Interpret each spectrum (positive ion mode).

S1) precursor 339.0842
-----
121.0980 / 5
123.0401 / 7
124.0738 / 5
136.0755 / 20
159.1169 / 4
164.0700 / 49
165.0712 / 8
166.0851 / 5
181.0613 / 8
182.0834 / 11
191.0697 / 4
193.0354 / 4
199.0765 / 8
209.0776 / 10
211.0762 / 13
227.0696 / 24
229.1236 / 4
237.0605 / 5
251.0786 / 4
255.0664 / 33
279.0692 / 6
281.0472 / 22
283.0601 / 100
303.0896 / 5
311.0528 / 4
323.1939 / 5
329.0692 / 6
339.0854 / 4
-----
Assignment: Likely formula C17H16O6 ([M+Na]+, ion C17H16NaO6+). This ion alone may not settle the call. Confidence 0.87. Elutes at 213 s.
Fragment ions: 191.0697: C11H11O3+; 211.0762: C14H11O2+; 227.0696: C14H11O3+; 283.0601: C16H11O5+; 339.0854: precursor

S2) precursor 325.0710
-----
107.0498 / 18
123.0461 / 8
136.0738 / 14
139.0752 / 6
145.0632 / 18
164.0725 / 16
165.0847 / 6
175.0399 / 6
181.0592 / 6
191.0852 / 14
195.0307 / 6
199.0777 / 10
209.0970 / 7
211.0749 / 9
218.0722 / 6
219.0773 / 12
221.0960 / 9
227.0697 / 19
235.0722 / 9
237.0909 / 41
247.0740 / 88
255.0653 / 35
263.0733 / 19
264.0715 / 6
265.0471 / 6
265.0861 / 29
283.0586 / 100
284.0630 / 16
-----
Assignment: Best ion formula, uncertain: C18H13O6+. This ion alone may not settle the call. Elutes at 213 s.

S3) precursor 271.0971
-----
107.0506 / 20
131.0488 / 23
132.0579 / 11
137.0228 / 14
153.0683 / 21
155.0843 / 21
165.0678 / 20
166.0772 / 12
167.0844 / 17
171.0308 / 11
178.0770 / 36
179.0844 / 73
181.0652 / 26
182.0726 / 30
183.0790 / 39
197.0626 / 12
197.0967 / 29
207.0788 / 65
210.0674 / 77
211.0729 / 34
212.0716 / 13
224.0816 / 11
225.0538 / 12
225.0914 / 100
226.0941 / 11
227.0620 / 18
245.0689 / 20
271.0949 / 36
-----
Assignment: Precursor loses CH2O2 to 225.0914, C2H2O3 to 197.0967. No formula scored well. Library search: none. Elutes at 214 s.

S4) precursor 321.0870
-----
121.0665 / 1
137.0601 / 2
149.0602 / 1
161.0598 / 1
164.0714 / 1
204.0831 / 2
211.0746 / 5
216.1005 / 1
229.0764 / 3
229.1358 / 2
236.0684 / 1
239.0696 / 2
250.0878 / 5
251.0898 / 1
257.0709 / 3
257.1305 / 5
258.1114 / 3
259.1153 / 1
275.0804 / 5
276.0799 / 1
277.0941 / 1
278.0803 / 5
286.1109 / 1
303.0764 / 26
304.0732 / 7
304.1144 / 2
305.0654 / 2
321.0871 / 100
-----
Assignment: Likely formula C18H12N2O4 ([M+H]+, ion C18H13N2O4+). This scan alone may not settle the call. Confidence 0.73. Elutes at 221 s.
Fragment ions: 211.0746: C14H11O2+; 229.0764: C16H9N2+; 239.0696: C15H11O3+; 257.0709: C17H9N2O+; 278.0803: C17H12NO3+; 303.0764: C18H11N2O3+; 321.0871: precursor

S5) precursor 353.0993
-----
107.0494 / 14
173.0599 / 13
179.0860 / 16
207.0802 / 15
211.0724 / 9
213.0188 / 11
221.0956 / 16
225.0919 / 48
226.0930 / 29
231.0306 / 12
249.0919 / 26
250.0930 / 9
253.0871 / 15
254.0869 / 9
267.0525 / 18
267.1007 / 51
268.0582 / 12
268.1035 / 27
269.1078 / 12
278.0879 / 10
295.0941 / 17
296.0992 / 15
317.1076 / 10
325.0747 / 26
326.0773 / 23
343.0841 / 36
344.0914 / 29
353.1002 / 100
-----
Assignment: Best ion formula, uncertain: C18H18NaO6+. This scan alone may not settle the call. Elutes at 223 s.

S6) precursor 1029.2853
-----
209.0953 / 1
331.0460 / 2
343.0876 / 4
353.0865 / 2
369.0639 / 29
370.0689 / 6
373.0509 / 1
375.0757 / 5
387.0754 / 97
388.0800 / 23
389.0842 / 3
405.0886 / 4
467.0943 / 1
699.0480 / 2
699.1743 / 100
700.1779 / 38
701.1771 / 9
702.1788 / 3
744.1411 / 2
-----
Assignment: Likely formula C46H54O25 ([M+Na]+, ion C46H54NaO25+). This ion alone may not settle the call. Confidence 0.78. Elutes at 225 s.
Fragment ions: 343.0876: C11H19O12+; 369.0639: C10H18NaO13+

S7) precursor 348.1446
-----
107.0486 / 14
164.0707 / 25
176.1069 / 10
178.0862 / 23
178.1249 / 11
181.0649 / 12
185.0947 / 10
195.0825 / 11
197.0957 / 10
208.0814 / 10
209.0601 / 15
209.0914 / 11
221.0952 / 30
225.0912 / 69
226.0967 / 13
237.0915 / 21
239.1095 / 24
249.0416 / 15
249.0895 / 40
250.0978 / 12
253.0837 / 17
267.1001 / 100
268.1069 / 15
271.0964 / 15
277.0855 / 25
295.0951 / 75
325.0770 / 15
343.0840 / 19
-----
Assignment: Ion formula C18H22NO6+; adduct and structure open. Elutes at 226 s.

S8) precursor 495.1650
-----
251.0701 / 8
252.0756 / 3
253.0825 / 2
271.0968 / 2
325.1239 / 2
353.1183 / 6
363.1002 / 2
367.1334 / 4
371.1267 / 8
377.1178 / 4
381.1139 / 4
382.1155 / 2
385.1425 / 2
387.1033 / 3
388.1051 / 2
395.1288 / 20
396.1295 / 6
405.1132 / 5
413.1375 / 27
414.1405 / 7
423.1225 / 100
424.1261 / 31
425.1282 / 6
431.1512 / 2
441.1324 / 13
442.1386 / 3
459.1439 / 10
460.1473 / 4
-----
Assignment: Best ion formula, uncertain: C27H27O9+. Confidence 0.52. Elutes at 232 s.
Fragment ions: 251.0701: C16H11O3+; 353.1183: C24H17O3+; 367.1334: C25H19O3+; 371.1267: C24H19O4+; 395.1288: C26H19O4+; 405.1132: C27H17O4+; 413.1375: C26H21O5+; 423.1225: C27H19O5+; 441.1324: C27H21O6+; 459.1439: C27H23O7+

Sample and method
Organism or sample type: Ceratotherium simum simum
Instrument: maXis
Study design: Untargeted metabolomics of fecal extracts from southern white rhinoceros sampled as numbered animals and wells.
Extract: methanol
Material: feces
Method: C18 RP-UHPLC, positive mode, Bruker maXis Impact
Project: SD Zoo - TheWilds - Maxis
Keywords: Rhino, fecal
Repository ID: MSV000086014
